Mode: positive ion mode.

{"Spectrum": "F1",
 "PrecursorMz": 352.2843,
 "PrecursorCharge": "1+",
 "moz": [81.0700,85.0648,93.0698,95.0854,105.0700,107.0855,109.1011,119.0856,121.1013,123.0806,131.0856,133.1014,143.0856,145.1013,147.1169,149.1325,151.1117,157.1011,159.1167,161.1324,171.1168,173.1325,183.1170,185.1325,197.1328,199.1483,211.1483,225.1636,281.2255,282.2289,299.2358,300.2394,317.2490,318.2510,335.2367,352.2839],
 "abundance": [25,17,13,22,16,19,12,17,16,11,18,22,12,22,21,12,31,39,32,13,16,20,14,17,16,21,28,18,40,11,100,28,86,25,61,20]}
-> Ion C21H38NO3+, likely [M+NH4]+ of C21H34O3; structure open. Estimated probability 0.74. Elutes at 4.3 min.
Peak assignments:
  81.0700: C6H9+
  85.0648: C5H9O+
  93.0698: C7H9+
  95.0854: C7H11+
  105.0700: C8H9+
  107.0855: C8H11+
  109.1011: C8H13+
  119.0856: C9H11+
  121.1013: C9H13+
  123.0806: C8H11O+
  131.0856: C10H11+
  133.1014: C10H13+
  143.0856: C11H11+
  145.1013: C11H13+
  147.1169: C11H15+
  149.1325: C11H17+
  151.1117: C10H15O+
  157.1011: C12H13+ (loss of C9H25NO3)
  159.1167: C12H15+ (loss of C9H23NO3)
  161.1324: C12H17+ (loss of C9H21NO3)
  171.1168: C13H15+ (loss of C8H23NO3)
  173.1325: C13H17+ (loss of C8H21NO3)
  183.1170: C14H15+ (loss of C7H23NO3)
  185.1325: C14H17+ (loss of C7H21NO3)
  281.2255: C21H29+ (loss of H9NO3)
  299.2358: C21H31O+ (loss of 2 H2O + NH3)
  317.2490: C21H33O2+ (loss of H2O + NH3)
  352.2839: C21H38NO3+ precursor
Possible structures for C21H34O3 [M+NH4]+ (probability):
  CC(=O)C1CCC2C3CC(O)C4CC(O)CCC4(C)C3CCC12C 34%
  5alpha-pregnan-3alpha,11beta-diol-20-one, CC(=O)C1CCC2C3CCC4CC(O)CCC4(C)C3C(O)CC12C 24%
  CC(=O)C1(O)CCC2C3CCC4CC(O)CCC4(C)C3CCC21C 7%
  3alpha,12alpha-Dihydroxy-5beta-pregnan-20-one, CC(=O)C1CCC2C3CCC4CC(O)CCC4(C)C3CC(O)C12C 6%
  CCC1C(=O)CC2C3CCC4CC(O)C(O)CC4(C)C3CCC12C 3%
  not listed 26%

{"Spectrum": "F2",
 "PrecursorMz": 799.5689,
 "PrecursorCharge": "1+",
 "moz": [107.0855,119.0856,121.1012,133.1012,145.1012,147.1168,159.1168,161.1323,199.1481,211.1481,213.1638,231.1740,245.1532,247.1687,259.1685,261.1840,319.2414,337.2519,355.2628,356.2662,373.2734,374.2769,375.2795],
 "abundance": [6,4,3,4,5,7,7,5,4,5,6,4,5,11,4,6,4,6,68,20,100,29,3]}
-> Ion formula probably C48H79O9+. This ion alone may not settle the call. Estimated probability 0.89. Elutes at 4.4 min.
Peak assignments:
  107.0855: C8H11+
  133.1012: C10H13+
  145.1012: C11H13+
  147.1168: C11H15+
  159.1168: C12H15+
  161.1323: C12H17+
  211.1481: C16H19+
  213.1638: C16H21+
  245.1532: C16H21O2+
  247.1687: C16H23O2+
  261.1840: C17H25O2+
  337.2519: C24H33O+
  355.2628: C24H35O2+
  373.2734: C24H37O3+

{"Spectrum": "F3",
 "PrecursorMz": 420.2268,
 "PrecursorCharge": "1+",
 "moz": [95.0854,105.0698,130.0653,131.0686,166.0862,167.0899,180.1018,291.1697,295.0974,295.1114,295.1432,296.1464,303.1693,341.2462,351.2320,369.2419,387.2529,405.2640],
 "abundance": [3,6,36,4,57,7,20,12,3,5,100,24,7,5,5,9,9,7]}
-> Ion C25H30N3O3+, likely [M+H]+ of C25H29N3O3; structure open. Estimated probability 0.80. Elutes at 4.2 min.
Peak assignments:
  105.0698: C8H9+
  130.0653: C9H8N+
  166.0862: C9H12NO2+
  180.1018: C10H14NO2+
  291.1697: C16H23N2O3+ (loss of C9H7N)
  295.1114: C22H15O+ (loss of C3H15N3O2)
  295.1432: C18H19N2O2+ (loss of C7H11NO)
  303.1693: C17H23N2O3+ (loss of C8H7N)

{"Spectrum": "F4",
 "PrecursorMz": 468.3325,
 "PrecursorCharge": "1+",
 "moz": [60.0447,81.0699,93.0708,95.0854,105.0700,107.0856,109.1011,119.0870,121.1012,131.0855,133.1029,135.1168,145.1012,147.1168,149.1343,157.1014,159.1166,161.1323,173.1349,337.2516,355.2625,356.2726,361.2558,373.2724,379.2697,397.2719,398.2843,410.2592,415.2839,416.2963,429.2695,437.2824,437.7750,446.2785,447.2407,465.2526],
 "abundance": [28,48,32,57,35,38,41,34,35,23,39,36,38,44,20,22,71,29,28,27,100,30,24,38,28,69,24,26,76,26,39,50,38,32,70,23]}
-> Ion formula probably C26H46NO6+. A better scan would help confirm this. Estimated probability 0.78. Elutes at 4.3 min.
Peak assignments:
  81.0699: C6H9+
  93.0708: C7H9+
  95.0854: C7H11+
  105.0700: C8H9+
  107.0856: C8H11+
  109.1011: C8H13+
  121.1012: C9H13+
  131.0855: C10H11+
  135.1168: C10H15+
  145.1012: C11H13+
  147.1168: C11H15+
  157.1014: C12H13+
  159.1166: C12H15+
  161.1323: C12H17+
  337.2516: C24H33O+ (loss of C2H13NO5)
  355.2625: C24H35O2+ (loss of C2H11NO4)
  356.2726: C24H36O2+•
  373.2724: C24H37O3+ (loss of C2H9NO3)
  379.2697: C22H37NO4+•
  397.2719: C26H37O3+ (loss of H9NO3)
  398.2843: C26H38O3+•
  415.2839: C26H39O4+ (loss of 2 H2O + NH3)

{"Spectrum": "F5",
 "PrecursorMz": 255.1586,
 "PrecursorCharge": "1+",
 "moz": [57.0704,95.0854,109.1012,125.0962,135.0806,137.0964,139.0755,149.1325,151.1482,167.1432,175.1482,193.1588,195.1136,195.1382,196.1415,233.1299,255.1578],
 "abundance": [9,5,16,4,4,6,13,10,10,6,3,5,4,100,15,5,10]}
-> Ion C14H23O4+, likely [M+H]+ of C14H22O4; structure open. Estimated probability 0.90. Elutes at 4.2 min.
Peak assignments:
  57.0704: C4H9+ (loss of C10H14O4)
  95.0854: C7H11+ (loss of C7H12O4)
  109.1012: C8H13+ (loss of C6H10O4)
  137.0964: C9H13O+ (loss of C5H10O3)
  139.0755: C8H11O2+ (loss of C6H12O2)
  149.1325: C11H17+ (loss of C3H6O4)
  151.1482: C11H19+ (loss of C3H4O4)
  167.1432: C11H19O+ (loss of C3H4O3)
  193.1588: C13H21O+ (loss of CH2O3)
  195.1382: C12H19O2+ (loss of C2H4O2)
  255.1578: C14H23O4+ precursor

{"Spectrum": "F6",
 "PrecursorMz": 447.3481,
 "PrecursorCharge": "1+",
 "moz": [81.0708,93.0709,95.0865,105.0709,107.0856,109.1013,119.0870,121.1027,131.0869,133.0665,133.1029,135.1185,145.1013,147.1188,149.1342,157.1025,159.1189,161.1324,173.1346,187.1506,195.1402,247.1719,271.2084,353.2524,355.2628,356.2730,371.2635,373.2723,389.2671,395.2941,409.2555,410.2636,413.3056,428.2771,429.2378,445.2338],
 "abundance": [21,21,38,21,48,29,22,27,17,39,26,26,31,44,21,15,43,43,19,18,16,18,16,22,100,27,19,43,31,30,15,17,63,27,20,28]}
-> Ion formula probably C28H47O4+. A better scan would help confirm this. Elutes at 4.3 min.

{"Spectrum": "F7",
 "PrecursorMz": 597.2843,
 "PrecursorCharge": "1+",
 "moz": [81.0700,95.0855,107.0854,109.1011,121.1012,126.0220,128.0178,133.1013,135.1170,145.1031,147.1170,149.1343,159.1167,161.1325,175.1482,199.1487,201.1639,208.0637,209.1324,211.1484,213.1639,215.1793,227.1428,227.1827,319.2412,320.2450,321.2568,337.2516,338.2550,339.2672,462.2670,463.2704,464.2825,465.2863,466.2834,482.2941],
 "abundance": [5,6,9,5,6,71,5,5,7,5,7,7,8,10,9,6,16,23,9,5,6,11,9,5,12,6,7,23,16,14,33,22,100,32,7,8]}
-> Tentatively Taurochenodeoxycholic acid 3-sulfate, CC(CCC(=O)NCCS(=O)(=O)O)C1CCC2C3C(O)CC4CC(OS(=O)(=O)O)CCC4(C)C3CCC12C or a related isomer (C26H45NO9S2, [M+NH4]+). Estimated probability 0.58. Elutes at 4.3 min.
Peak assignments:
  81.0700: C6H9+
  95.0855: C7H11+
  107.0854: C8H11+
  109.1011: C8H13+
  121.1012: C9H13+
  126.0220: C2H8NO3S+
  133.1013: C10H13+
  135.1170: C10H15+
  147.1170: C11H15+
  159.1167: C12H15+
  161.1325: C12H17+
  175.1482: C13H19+
  199.1487: C15H19+
  201.1639: C15H21+
  208.0637: C7H14NO4S+
  211.1484: C16H19+
  213.1639: C16H21+
  215.1793: C16H23+
  227.1428: C16H19O+
  227.1827: C14H27S+
  338.2550: C16H36NO6+
  339.2672: C24H35O+
  462.2670: C22H40NO9+ (loss of C4H9NS2)
  463.2704: C23H43O7S+ (loss of C3H6N2O2S)
  464.2825: C22H42NO9+ (loss of C4H7NS2)
  466.2834: C22H44NO7S+ (loss of C4H5NO2S)
  482.2941: C23H48NO5S2+ (loss of C3HNO4)
Possible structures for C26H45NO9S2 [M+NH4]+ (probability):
  Taurochenodeoxycholic acid 3-sulfate, CC(CCC(=O)NCCS(=O)(=O)O)C1CCC2C3C(O)CC4CC(OS(=O)(=O)O)CCC4(C)C3CCC12C 18%
  Taurochenodeoxycholic acid 7-sulfate, CC(CCC(=O)NCCS(=O)(=O)O)C1CCC2C3C(OS(=O)(=O)O)CC4CC(O)CCC4(C)C3CCC12C 4%
  not listed 78%

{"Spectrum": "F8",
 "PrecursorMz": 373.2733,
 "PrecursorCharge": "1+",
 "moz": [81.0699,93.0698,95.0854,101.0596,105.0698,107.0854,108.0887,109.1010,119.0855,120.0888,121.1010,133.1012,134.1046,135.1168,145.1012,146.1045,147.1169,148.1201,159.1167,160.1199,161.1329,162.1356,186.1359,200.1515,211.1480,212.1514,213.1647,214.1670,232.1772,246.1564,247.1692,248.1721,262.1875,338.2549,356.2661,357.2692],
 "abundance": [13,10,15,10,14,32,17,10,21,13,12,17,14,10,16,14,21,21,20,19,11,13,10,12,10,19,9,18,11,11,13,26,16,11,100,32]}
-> Ion formula probably C24H37O3+. May be an in-source fragment. Some main peaks are unassigned, so the spectrum may be mixed. Elutes at 4.3 min.

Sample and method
Source: Mus musculus
MS platform: Q-Exactive
Preparation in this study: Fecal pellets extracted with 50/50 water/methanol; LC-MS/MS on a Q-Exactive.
Run details: extract: 50/50 water/methanol; time: collection 5; genotype: LDLR knockout; treatment: intermittent hypoxia (IHH); medium: high-fat diet; dose: 8 weeks; setting: In chamber; cage: 2; material: feces; latitude and longitude as deposited: 32.84 N, 117.26 W
Project: Mouse Fecal Metabolites
